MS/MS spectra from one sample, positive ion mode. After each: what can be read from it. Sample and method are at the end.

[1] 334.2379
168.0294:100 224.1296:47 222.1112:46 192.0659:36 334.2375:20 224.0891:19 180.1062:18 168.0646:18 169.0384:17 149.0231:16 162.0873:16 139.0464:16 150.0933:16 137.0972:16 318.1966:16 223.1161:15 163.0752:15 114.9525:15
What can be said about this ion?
Tentative composition C20H32NO3+. Some main peaks are unassigned, so the spectrum may be mixed. tR 523 s.

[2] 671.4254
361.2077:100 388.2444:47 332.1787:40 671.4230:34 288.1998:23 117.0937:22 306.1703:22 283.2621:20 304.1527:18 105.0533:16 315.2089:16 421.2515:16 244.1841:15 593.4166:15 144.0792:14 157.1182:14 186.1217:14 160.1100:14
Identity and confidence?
Fragments with one fitting formula: 105.0533 C4H9O3+. tR 534 s.

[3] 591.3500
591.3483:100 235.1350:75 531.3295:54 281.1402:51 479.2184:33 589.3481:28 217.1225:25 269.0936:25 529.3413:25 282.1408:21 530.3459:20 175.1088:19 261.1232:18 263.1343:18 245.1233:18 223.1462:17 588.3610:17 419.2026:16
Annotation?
Mass differences fit C2H4O2 to 531.3295. tR 538 s.

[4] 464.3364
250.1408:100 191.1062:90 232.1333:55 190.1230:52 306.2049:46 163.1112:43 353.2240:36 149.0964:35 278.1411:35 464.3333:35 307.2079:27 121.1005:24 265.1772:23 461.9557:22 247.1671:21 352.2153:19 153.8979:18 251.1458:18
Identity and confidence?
Tentative composition C27H46NO5+. tR 546 s.
Peak assignments: 464.3333 = precursor; 306.2049 = C18H28NO3+; 265.1772 = C16H25O3+; 250.1408 = C14H20NO3+; 247.1671 = C16H23O2+; 232.1333 = C14H18NO2+; 191.1062 = C12H15O2+; 190.1230 = C12H16NO+; 163.1112 = C11H15O+; 149.0964 = C10H13O+; 121.1005 = C9H13+

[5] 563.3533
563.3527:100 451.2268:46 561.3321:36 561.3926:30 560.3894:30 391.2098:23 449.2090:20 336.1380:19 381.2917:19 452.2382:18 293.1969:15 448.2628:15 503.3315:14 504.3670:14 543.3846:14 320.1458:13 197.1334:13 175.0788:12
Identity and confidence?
Mass differences fit C2H4O2 to 503.3315. tR 554 s.

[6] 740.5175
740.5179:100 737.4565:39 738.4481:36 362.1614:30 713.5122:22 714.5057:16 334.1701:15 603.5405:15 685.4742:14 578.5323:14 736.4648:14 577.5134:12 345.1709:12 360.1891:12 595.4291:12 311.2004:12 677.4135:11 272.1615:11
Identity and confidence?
Tentative composition C39H76NNaO8P+. A better scan would help confirm this. tR 574 s.

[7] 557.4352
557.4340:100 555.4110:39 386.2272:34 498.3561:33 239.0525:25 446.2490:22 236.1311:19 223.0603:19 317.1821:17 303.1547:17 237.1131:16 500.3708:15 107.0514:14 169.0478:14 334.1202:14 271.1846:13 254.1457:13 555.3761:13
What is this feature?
No confident match or formula. tR 596 s.

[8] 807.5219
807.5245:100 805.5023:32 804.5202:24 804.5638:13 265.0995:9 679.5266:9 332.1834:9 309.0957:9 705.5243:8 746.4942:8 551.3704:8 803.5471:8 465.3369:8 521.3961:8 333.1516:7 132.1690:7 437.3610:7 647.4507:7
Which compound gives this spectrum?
Unassigned. tR 636 s.

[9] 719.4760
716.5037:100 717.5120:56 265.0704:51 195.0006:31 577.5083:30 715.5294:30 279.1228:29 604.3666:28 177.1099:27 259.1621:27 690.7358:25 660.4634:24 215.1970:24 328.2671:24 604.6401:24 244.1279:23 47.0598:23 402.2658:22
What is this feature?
Unassigned. tR 639 s.

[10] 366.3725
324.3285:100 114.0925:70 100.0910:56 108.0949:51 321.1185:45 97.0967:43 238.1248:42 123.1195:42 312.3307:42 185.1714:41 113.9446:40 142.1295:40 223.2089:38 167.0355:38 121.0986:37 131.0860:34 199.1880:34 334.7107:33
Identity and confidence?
Tentative composition C24H48NO+. Some main peaks are unassigned, so the spectrum may be mixed. tR 643 s.

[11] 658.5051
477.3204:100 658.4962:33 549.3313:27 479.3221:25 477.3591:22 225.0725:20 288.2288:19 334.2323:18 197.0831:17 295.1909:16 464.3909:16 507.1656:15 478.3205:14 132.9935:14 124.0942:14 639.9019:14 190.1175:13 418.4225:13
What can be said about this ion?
No annotation. tR 674 s.

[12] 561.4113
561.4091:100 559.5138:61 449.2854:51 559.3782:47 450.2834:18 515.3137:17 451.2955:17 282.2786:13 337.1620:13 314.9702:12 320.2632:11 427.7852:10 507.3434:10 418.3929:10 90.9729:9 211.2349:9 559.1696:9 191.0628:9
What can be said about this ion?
Not annotated. tR 682 s.

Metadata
Species: Pseudomonas aeruginosa
Acquired on: maXis
Preparation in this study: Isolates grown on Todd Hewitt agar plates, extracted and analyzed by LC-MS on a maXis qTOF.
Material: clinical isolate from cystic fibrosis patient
Medium: Todd Hewitt agar
Dataset: CF Strains Todd Hewitt Agar
Tags: Cystic fibrosis, bacterial isolates
